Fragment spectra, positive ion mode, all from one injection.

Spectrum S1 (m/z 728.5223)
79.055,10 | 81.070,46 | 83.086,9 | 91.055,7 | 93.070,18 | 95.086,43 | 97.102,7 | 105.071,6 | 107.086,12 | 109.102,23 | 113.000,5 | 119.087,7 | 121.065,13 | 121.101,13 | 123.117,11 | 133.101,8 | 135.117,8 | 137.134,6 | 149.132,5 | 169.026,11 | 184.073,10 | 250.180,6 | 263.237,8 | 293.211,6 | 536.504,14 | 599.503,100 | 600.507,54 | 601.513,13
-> [M+NH4]+ of C40H71O8P; probably CCCCCC=CCC=CCCCCCCCC(=O)OCC(COP(=O)(O)OC)OC(=O)CCCCCCCC=CCC=CCCCCC or a near isomer. Confidence 0.72. RT = 370 s.
Chance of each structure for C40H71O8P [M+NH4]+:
  0.72 CCCCCC=CCC=CCCCCCCCC(=O)OCC(COP(=O)(O)OC)OC(=O)CCCCCCCC=CCC=CCCCCC
  0.03 CCC=CCC=CCC=CCCCCCCCCCC(=O)OC(COC(=O)CCCCCCCC=CCCCCCC)COP(=O)(O)OC
  0.25 other
Fragment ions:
  79.055: C6H7+
  81.070: C6H9+
  83.086: C6H11+
  91.055: C7H7+
  93.070: C7H9+
  95.086: C7H11+
  97.102: C7H13+
  107.086: C8H11+
  109.102: C8H13+
  113.000: CH6O4P+
  121.065: C8H9O+
  133.101: C10H13+
  135.117: C10H15+
  149.132: C11H17+
  169.026: C4H10O5P+
  184.073: C5H15NO4P+
  250.180: C15H24NO2+
  263.237: C18H31O+
  293.211: C18H29O3+
  536.504: C34H66NO3+ (C6H9O5P lost)
  599.503: C39H67O4+ (CH8NO4P lost)

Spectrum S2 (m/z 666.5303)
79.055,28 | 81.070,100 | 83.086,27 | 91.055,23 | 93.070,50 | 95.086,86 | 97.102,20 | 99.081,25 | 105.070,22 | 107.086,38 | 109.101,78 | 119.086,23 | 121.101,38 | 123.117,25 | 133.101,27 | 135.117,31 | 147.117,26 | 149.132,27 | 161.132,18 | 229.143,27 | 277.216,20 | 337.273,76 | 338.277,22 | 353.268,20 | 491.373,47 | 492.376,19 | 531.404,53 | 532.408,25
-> Tentative composition C39H72NO7+. Another ion of the same compound would help confirm this. Confidence 0.87. RT = 371 s.
Fragment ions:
  79.055: C6H7+
  81.070: C6H9+
  83.086: C6H11+
  91.055: C7H7+
  93.070: C7H9+
  95.086: C7H11+
  97.102: C7H13+
  99.081: C6H11O+
  105.070: C8H9+
  107.086: C8H11+
  109.101: C8H13+
  119.086: C9H11+
  133.101: C10H13+
  135.117: C10H15+
  147.117: C11H15+
  149.132: C11H17+
  161.132: C12H17+
  229.143: C12H21O4+
  277.216: C18H29O2+
  337.273: C21H37O3+
  353.268: C21H37O4+
  491.373: C30H51O5+ (C9H21NO2 lost)

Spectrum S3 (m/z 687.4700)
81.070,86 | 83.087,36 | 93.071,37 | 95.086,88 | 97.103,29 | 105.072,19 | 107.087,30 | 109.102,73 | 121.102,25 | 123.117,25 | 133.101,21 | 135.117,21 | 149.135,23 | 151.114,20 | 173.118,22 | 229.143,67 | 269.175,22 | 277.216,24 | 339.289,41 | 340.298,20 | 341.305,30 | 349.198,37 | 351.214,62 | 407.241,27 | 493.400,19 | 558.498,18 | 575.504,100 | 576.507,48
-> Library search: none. Formula: undetermined. Fragments with one fitting formula: 173.118 C9H17O3+, 135.117 C10H15+, 133.101 C10H13+, 109.102 C8H13+, 95.086 C7H11+, 81.070 C6H9+. RT = 371 s

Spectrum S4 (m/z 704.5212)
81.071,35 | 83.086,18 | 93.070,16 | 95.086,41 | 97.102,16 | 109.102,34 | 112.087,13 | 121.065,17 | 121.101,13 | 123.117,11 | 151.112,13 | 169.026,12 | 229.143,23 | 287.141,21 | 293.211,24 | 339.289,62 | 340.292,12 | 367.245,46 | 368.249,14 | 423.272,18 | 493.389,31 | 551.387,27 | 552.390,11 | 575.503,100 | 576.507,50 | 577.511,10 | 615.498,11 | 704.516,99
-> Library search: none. Formula: undetermined. Fragments with one fitting formula: 121.065 C8H9O+, 112.087 C5H10N3+, 109.102 C8H13+, 97.102 C7H13+, 95.086 C7H11+, 93.070 C7H9+, 83.086 C6H11+, 81.071 C6H9+. RT = 372 s

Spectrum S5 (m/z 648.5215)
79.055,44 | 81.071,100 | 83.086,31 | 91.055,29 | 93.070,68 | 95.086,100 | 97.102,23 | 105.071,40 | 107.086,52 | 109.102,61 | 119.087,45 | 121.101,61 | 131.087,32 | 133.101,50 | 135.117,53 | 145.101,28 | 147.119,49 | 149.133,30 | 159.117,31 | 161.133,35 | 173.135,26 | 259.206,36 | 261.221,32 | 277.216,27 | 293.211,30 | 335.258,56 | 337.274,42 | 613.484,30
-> Tentative composition C39H70NO6+. RT = 373 s.
Fragment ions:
  79.055: C6H7+
  81.071: C6H9+
  83.086: C6H11+
  91.055: C7H7+
  93.070: C7H9+
  95.086: C7H11+
  97.102: C7H13+
  107.086: C8H11+
  109.102: C8H13+
  133.101: C10H13+
  135.117: C10H15+
  145.101: C11H13+
  149.133: C11H17+
  159.117: C12H15+
  161.133: C12H17+
  259.206: C18H27O+
  261.221: C18H29O+
  277.216: C18H29O2+
  293.211: C18H29O3+
  335.258: C21H35O3+
  337.274: C21H37O3+
  613.484: C39H65O5+ (H2O + NH3 lost)

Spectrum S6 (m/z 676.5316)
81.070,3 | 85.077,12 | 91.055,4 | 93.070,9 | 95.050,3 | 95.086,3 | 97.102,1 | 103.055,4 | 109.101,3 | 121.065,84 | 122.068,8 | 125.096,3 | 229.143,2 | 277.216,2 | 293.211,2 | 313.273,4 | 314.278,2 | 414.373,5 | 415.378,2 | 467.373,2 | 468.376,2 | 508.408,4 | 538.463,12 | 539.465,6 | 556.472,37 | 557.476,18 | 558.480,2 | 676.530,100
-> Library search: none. Formula: undetermined. Fragments with one fitting formula: 121.065 C8H9O+, 93.070 C7H9+, 91.055 C7H7+, 85.077 C4H9N2+. RT = 373 s

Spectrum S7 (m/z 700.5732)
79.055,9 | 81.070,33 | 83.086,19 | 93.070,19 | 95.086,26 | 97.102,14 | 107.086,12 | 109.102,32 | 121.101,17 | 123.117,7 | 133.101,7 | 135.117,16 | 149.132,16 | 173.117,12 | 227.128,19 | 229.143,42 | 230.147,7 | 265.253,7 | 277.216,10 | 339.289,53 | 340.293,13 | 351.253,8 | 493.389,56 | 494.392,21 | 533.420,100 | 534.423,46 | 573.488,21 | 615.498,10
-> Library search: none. Formula: undetermined. Fragments with one fitting formula: 149.132 C11H17+, 135.117 C10H15+, 133.101 C10H13+, 109.102 C8H13+, 107.086 C8H11+, 97.102 C7H13+, 95.086 C7H11+, 93.070 C7H9+, 83.086 C6H11+, 81.070 C6H9+, 79.055 C6H7+. RT = 374 s

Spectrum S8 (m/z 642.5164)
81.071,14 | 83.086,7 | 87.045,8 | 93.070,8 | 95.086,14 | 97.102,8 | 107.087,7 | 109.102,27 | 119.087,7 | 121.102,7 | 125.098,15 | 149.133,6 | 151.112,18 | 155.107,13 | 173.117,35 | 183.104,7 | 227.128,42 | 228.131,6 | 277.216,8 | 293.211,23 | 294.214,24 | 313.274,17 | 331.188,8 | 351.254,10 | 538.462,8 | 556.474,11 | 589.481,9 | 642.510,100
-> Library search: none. Formula: undetermined. Fragments with one fitting formula: 155.107 C9H15O2+, 149.133 C11H17+, 109.102 C8H13+, 97.102 C7H13+, 95.086 C7H11+, 93.070 C7H9+, 87.045 C4H7O2+, 83.086 C6H11+, 81.071 C6H9+. RT = 375 s

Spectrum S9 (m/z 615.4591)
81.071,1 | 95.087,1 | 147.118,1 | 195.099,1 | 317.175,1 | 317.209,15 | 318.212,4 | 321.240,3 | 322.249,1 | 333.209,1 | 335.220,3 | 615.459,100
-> Tentative composition C36H64NaO6+. Confidence 0.51. RT = 376 s.
Fragment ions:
  195.099: C9H16NaO3+
  317.175: C19H25O4+
  317.209: C18H30NaO3+
  321.240: C18H34NaO3+
  335.220: C18H32NaO4+
  615.459: precursor

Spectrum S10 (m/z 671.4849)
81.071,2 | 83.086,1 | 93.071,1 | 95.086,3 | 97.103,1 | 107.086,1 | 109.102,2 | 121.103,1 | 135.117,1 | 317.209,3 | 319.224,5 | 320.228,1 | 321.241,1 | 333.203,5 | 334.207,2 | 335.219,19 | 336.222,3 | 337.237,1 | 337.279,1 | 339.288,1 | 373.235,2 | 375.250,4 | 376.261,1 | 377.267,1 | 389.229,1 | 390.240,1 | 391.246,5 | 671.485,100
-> Tentative composition C39H68NaO7+. Confidence 0.51. RT = 376 s.
Fragment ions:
  81.071: C6H9+
  83.086: C6H11+
  95.086: C7H11+
  107.086: C8H11+
  109.102: C8H13+
  135.117: C10H15+
  317.209: C18H30NaO3+
  319.224: C18H32NaO3+
  321.241: C18H34NaO3+
  333.203: C18H30NaO4+
  335.219: C18H32NaO4+
  339.288: C19H40NaO3+
  373.235: C21H34NaO4+
  375.250: C21H36NaO4+
  377.267: C21H38NaO4+
  389.229: C21H34NaO5+
  391.246: C21H36NaO5+
  671.485: precursor

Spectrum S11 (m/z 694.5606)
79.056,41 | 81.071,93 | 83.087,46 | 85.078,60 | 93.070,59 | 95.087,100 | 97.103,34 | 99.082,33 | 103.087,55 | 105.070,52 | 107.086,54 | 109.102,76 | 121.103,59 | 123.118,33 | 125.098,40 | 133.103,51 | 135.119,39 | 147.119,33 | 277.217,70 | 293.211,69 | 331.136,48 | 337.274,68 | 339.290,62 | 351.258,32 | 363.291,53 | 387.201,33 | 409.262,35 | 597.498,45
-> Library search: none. Formula: undetermined. Fragments with one fitting formula: 109.102 C8H13+, 107.086 C8H11+, 105.070 C8H9+, 103.087 C4H11N2O+, 93.070 C7H9+, 81.071 C6H9+. RT = 376 s

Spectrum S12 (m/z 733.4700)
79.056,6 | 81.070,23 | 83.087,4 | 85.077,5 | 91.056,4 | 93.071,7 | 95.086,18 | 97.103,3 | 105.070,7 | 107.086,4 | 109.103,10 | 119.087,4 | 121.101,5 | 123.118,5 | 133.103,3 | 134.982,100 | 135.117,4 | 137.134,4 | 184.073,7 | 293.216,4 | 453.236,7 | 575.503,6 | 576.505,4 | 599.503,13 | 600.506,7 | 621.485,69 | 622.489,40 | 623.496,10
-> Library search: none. Formula: undetermined. Fragments with one fitting formula: 105.070 C8H9+, 95.086 C7H11+, 81.070 C6H9+. RT = 377 s

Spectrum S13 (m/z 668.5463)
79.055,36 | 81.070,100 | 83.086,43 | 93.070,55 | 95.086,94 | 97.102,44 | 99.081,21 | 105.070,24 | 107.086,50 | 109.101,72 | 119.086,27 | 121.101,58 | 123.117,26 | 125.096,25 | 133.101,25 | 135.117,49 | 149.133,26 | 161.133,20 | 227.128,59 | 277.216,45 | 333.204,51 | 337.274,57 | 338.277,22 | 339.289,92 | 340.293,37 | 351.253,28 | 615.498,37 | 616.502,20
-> Tentative composition C39H74NO7+. RT = 379 s.
Fragment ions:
  79.055: C6H7+
  81.070: C6H9+
  83.086: C6H11+
  93.070: C7H9+
  95.086: C7H11+
  97.102: C7H13+
  99.081: C6H11O+
  105.070: C8H9+
  107.086: C8H11+
  109.101: C8H13+
  119.086: C9H11+
  125.096: C8H13O+
  133.101: C10H13+
  135.117: C10H15+
  149.133: C11H17+
  161.133: C12H17+
  227.128: C12H19O4+
  277.216: C18H29O2+
  337.274: C21H37O3+
  339.289: C21H39O3+
  351.253: C21H35O4+
  615.498: C39H67O5+ (2 H2O + NH3 lost)

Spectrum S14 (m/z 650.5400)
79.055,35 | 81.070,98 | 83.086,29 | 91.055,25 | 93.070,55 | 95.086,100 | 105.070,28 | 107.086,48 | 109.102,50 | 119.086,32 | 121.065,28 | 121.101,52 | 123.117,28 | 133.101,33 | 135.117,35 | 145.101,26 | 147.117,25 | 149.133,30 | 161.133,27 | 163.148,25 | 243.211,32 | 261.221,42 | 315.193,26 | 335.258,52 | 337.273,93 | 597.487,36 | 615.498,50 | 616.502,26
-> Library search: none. Formula: undetermined. Fragments with one fitting formula: 163.148 C12H19+, 161.133 C12H17+, 149.133 C11H17+, 147.117 C11H15+, 145.101 C11H13+, 135.117 C10H15+, 133.101 C10H13+, 121.065 C8H9O+, 119.086 C9H11+, 109.102 C8H13+, 107.086 C8H11+, 105.070 C8H9+, 95.086 C7H11+, 93.070 C7H9+, 91.055 C7H7+, 83.086 C6H11+, 81.070 C6H9+, 79.055 C6H7+. RT = 380 s

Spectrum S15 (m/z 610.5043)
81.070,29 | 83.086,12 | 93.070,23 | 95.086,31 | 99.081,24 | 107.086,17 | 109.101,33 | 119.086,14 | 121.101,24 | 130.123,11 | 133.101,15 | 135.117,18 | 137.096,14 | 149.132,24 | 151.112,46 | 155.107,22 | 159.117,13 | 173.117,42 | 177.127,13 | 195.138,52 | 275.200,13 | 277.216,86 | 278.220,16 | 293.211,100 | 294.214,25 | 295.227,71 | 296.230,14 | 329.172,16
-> Tentative composition C36H68NO6+. Confidence 0.76. RT = 380 s.
Fragment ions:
  81.070: C6H9+
  83.086: C6H11+
  93.070: C7H9+
  95.086: C7H11+
  99.081: C6H11O+
  107.086: C8H11+
  109.101: C8H13+
  119.086: C9H11+
  133.101: C10H13+
  135.117: C10H15+
  137.096: C9H13O+
  149.132: C11H17+
  151.112: C10H15O+
  155.107: C9H15O2+
  159.117: C12H15+
  173.117: C9H17O3+
  177.127: C12H17O+
  195.138: C12H19O2+
  275.200: C18H27O2+
  277.216: C18H29O2+
  293.211: C18H29O3+
  295.227: C18H31O3+

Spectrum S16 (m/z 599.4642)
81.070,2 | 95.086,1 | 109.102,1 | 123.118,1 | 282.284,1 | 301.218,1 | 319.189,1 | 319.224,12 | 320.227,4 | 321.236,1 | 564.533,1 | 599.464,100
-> Likely formula C36H64O5 ([M+Na]+, ion C36H64NaO5+). This scan alone may not settle the call. Confidence 0.71. RT = 381 s.
Fragment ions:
  81.070: C6H9+
  95.086: C7H11+
  109.102: C8H13+
  319.189: C17H28NaO4+
  319.224: C18H32NaO3+
  599.464: precursor

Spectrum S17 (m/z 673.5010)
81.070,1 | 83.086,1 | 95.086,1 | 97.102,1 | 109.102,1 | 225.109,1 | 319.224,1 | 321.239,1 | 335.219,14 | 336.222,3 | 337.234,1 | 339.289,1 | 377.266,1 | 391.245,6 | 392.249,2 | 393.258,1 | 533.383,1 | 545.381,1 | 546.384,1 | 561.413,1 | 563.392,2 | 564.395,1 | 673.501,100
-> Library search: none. Formula: undetermined. Fragments with one fitting formula: 109.102 C8H13+, 95.086 C7H11+, 81.070 C6H9+. RT = 382 s

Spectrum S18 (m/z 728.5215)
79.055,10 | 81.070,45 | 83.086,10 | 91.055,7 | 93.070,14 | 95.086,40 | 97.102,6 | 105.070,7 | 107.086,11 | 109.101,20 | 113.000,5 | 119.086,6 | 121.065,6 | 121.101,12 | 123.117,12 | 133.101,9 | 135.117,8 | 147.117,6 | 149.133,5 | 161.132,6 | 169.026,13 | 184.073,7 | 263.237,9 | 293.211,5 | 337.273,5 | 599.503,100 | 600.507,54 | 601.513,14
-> [M+NH4]+ of C40H71O8P; probably CCCCCC=CCC=CCCCCCCCC(=O)OCC(COP(=O)(O)OC)OC(=O)CCCCCCCC=CCC=CCCCCC or a near isomer. Confidence 0.72. RT = 382 s.
Chance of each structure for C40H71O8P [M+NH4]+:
  0.72 CCCCCC=CCC=CCCCCCCCC(=O)OCC(COP(=O)(O)OC)OC(=O)CCCCCCCC=CCC=CCCCCC
  0.03 CCC=CCC=CCC=CCCCCCCCCCC(=O)OC(COC(=O)CCCCCCCC=CCCCCCC)COP(=O)(O)OC
  0.25 other
Fragment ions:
  79.055: C6H7+
  81.070: C6H9+
  83.086: C6H11+
  91.055: C7H7+
  93.070: C7H9+
  95.086: C7H11+
  97.102: C7H13+
  105.070: C8H9+
  107.086: C8H11+
  109.101: C8H13+
  113.000: CH6O4P+
  119.086: C9H11+
  121.065: C8H9O+
  133.101: C10H13+
  135.117: C10H15+
  147.117: C11H15+
  149.133: C11H17+
  161.132: C12H17+
  169.026: C4H10O5P+
  184.073: C5H15NO4P+
  263.237: C18H31O+
  293.211: C18H29O3+
  337.273: C21H37O3+
  599.503: C39H67O4+ (CH8NO4P lost)

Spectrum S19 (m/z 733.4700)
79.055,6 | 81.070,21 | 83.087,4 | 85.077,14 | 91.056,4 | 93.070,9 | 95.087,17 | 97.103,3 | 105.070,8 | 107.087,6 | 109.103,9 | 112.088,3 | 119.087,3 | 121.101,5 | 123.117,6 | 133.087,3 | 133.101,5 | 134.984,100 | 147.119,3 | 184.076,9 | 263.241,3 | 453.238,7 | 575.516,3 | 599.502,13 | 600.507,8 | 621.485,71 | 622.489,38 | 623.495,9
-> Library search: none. Formula: undetermined. Fragments with one fitting formula: 133.101 C10H13+, 105.070 C8H9+, 93.070 C7H9+, 85.077 C4H9N2+, 81.070 C6H9+, 79.055 C6H7+. RT = 383 s

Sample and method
Species: Zea mays
Mass spectrometer: Q-Exactive
Health: healthy
Method: Q-Exactive LC-MS/MS
Dataset: 3D-Maize I
